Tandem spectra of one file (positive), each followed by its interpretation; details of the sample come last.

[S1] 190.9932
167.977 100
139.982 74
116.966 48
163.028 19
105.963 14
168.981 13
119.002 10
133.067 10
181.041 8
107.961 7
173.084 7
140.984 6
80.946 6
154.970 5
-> Reads as inorganic or metal-containing ion. Retention 0.3 min.

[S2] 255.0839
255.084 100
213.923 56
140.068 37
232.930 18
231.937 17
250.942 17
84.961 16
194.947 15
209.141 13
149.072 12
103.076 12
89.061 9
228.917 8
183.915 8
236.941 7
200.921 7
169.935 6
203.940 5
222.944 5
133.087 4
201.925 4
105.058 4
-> Best ion formula, uncertain: C10H16NaO6+. Another ion of the same compound would help confirm this. Much of the strong signal is not assigned to this ion. Retention 0.3 min.

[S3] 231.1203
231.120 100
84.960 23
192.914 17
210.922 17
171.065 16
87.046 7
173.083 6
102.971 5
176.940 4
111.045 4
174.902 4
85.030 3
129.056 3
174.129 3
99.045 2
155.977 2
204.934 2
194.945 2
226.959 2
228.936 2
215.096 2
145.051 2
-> Best ion formula, uncertain: C9H20NaO5+. A better scan would help confirm this. Retention 0.3 min.

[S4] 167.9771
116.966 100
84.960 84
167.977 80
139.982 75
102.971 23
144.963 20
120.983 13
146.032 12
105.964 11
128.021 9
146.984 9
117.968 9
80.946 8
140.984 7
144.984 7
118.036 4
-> Reads as inorganic or metal-containing ion. Retention 0.3 min.

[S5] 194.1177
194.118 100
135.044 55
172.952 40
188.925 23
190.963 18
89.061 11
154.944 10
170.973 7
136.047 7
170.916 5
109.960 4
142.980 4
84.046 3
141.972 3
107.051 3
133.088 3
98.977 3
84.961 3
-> The ion is C11H16NO2+. A better scan would help confirm this. Retention 0.3 min.

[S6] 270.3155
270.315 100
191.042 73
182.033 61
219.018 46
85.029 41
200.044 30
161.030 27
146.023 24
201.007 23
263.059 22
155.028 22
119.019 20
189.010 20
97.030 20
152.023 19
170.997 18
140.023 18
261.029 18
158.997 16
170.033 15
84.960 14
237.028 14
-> Best ion formula, uncertain: C18H40N+. A better scan would help confirm this. Much of the strong signal is not assigned to this ion. Retention 0.3 min.

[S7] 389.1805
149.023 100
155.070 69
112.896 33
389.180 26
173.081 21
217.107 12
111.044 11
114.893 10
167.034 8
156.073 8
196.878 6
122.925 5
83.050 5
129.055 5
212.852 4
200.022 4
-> Tentatively 1,4,7,14,17-pentaoxacyclotricosane-8,13,18,23-tetrone, O=C1CCCCC(=O)OCCOC(=O)CCCCC(=O)OCCOCCO1 (C18H28O9, [M+H]+). Retention 0.3 min.
Structure candidates for C18H28O9 [M+H]+, most likely first: 1,4,7,14,17-pentaoxacyclotricosane-8,13,18,23-tetrone, O=C1CCCCC(=O)OCCOC(=O)CCCCC(=O)OCCOCCO1 (0.62) | other (0.38)
Peak formulas, by exact mass: 389.180 C18H29O9+ precursor | 217.107 C10H17O5+ | 167.034 C8H7O4+ | 149.023 C8H5O3+ | 129.055 C6H9O3+ | 111.044 C6H7O2+ | 83.050 C5H7O+

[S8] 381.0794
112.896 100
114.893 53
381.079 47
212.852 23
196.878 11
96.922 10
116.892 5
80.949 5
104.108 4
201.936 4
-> Reads as inorganic or metal-containing ion. Retention 0.3 min.

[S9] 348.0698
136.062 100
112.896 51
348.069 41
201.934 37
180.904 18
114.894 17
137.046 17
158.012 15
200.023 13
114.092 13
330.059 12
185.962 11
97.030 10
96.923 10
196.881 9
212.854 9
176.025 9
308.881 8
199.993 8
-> [M+K]+ of C11H19NO9; a weak lead is N-acetylneuraminate, CC(=O)NC1C(O)CC(O)(C(=O)O)OC1C(O)C(O)CO or something close to it. Another ion of the same compound would help confirm this. Retention 0.3 min.
Peak formulas, by exact mass: 348.069 C11H19KNO9+ precursor | 330.059 C11H17KNO8+ | 137.046 C4H9O5+ | 136.062 C4H10NO4+ | 114.092 C6H12NO+ | 97.030 C5H5O2+

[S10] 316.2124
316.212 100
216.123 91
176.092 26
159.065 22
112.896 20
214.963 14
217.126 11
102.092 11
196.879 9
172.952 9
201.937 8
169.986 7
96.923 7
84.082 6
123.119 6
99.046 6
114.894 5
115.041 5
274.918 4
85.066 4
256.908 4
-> Tentatively COC(=O)CCC(=O)OCCN1C(C)(C)CC(O)CC1(C)C (C16H29NO5, [M+H]+). Retention 0.4 min.
Structure candidates for C16H29NO5 [M+H]+, most likely first: COC(=O)CCC(=O)OCCN1C(C)(C)CC(O)CC1(C)C (0.60) | C=C(CC(=O)OC)OOCCN1C(C)(C)CC(O)CC1(C)C (0.06) | COC(=O)CCC(=O)OCCN1C(C)(C)CCC(O)C1(C)C (0.03) | other (0.31)
Peak formulas, by exact mass: 316.212 C16H30NO5+ precursor | 216.123 C10H18NO4+ | 176.092 C7H14NO4+ | 159.065 C7H11O4+ | 123.119 C9H15+ | 115.041 C5H7O3+ | 102.092 C5H12NO+ | 99.046 C5H7O2+ | 85.066 C5H9O+ | 84.082 C5H10N+

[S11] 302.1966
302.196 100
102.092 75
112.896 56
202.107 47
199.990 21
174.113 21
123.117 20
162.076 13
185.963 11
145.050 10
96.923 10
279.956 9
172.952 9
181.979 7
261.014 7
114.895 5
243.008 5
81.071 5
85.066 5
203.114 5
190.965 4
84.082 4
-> C15H28NO5+; most likely C15H27NO5 as [M+H]+. No structure assigned. Retention 0.4 min.
Structure candidates for C15H27NO5 [M+H]+, most likely first: CC1(C)CC(O)CC(C)(C)N1CCOC(=O)CCC(=O)O (0.28) | other (0.72)
Peak formulas, by exact mass: 302.196 C15H28NO5+ precursor | 202.107 C9H16NO4+ | 174.113 C8H16NO3+ | 162.076 C6H12NO4+ | 145.050 C6H9O4+ | 123.117 C9H15+ | 102.092 C5H12NO+ | 85.066 C5H9O+ | 84.082 C5H10N+ | 81.071 C6H9+

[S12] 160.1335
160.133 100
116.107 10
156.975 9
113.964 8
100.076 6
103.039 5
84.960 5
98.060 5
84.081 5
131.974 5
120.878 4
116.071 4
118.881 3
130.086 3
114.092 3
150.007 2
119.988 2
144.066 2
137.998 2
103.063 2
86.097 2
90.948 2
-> The ion is C8H18NO2+. Retention 0.4 min.

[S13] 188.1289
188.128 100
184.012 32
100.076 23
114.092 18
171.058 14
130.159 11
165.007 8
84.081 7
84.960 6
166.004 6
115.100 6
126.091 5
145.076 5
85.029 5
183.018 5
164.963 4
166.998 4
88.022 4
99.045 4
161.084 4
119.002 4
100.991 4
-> Best ion formula, uncertain: C9H18NO3+. Retention 0.4 min.

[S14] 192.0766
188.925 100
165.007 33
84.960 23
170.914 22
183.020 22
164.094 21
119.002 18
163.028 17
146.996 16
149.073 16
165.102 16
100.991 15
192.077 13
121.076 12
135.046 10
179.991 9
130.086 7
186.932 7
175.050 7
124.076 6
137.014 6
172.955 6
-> The ion is C9H10N3O2+. A better scan would help confirm this. Much of the strong signal is not assigned to this ion. Retention 0.4 min.

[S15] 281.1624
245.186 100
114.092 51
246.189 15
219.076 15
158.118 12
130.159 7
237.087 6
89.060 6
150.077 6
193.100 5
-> Mass differences fit HCl to 245.186. Small ions: 130.159 C8H20N+, 89.060 C4H9O2+. Retention 0.4 min.

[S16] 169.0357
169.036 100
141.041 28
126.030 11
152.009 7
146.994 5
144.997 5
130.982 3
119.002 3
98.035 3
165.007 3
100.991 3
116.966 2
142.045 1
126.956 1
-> [M+H]+ of C5H4N4O3; a weak lead is Uric acid, O=c1[nH]c(=O)c2[nH]c(O)nc2[nH]1 or something close to it. A better scan would help confirm this. Retention 0.4 min.
Structure candidates for C5H4N4O3 [M+H]+, most likely first: Uric acid, O=c1[nH]c(=O)c2[nH]c(O)nc2[nH]1 (0.43) | 2,4-dihydro-1H-pyrazolo[4,3-d]pyrimidine-3,5,7-trione, O=c1[nH]c(=O)c2[nH][nH]c(=O)c2[nH]1 (0.03) | other (0.54)
Peak formulas, by exact mass: 169.036 C5H5N4O3+ precursor | 141.041 C4H5N4O2+ | 126.030 C4H4N3O2+ | 98.035 C3H4N3O+

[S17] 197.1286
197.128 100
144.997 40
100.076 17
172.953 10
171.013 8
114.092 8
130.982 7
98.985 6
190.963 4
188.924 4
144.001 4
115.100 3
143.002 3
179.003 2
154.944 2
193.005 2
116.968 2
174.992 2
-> Best ion formula, uncertain: C10H17N2O2+. A better scan would help confirm this. Retention 0.4 min.

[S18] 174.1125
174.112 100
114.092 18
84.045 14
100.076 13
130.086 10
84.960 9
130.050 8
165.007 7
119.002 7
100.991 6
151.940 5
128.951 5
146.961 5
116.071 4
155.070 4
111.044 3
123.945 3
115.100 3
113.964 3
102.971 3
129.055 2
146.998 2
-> C8H16NO3+; most likely C8H15NO3 as [M+H]+. No structure assigned. Retention 0.4 min.
Peak formulas, by exact mass: 174.112 C8H16NO3+ precursor | 130.086 C6H12NO2+ | 130.050 C5H8NO3+ | 129.055 C6H9O3+ | 116.071 C5H10NO2+ | 114.092 C6H12NO+ | 111.044 C6H7O2+ | 100.076 C5H10NO+ | 84.045 C4H6NO+

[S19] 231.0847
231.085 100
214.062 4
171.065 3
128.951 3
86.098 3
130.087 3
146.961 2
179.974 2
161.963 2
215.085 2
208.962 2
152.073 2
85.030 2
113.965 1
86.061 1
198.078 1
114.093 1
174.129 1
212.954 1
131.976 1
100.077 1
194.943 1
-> Best ion formula, uncertain: C9H12N4NaO2+. Another ion of the same compound would help confirm this. Retention 0.4 min.

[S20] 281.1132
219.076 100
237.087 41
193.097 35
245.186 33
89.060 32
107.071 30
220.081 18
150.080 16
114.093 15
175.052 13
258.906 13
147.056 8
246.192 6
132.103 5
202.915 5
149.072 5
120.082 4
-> Best ion formula, uncertain: C13H17N2O5+. A better scan would help confirm this. Retention 0.4 min.
Structure candidates for C13H18N2O6 [M+H-H2O]+, most likely first: Cc1ccc(NC(=O)OCCO)cc1NC(=O)OCCO (0.16) | other (0.84)
Peak formulas, by exact mass: 237.087 C11H13N2O4+ | 219.076 C11H11N2O3+ | 193.097 C10H13N2O2+ | 175.052 C9H7N2O2+ | 149.072 C8H9N2O+ | 147.056 C8H7N2O+ | 120.082 C8H10N+ | 114.093 C6H12NO+ | 107.071 C4H11O3+ | 89.060 C4H9O2+

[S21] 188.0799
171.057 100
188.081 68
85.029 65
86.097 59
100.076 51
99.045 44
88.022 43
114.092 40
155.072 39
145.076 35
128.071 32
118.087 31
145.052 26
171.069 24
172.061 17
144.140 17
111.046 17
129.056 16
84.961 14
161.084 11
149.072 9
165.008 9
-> Best ion formula, uncertain: C10H10N3O+. A better scan would help confirm this. Retention 0.5 min.

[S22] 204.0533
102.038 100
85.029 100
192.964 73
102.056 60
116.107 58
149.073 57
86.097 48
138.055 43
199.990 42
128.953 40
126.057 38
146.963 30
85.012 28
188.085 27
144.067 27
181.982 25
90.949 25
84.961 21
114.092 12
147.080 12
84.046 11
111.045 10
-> Best ion formula, uncertain: C8H11KN3O+. Another ion of the same compound would help confirm this. Much of the strong signal is not assigned to this ion. Retention 0.5 min.

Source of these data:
Source: Homo sapiens
MS platform: Q Exactive
Preparation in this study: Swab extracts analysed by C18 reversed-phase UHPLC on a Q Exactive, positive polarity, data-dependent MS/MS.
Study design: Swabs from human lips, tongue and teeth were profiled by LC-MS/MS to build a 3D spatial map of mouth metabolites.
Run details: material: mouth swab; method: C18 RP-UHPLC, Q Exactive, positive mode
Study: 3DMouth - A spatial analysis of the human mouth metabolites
Keywords: Human, Swab, Mouth, Teeth
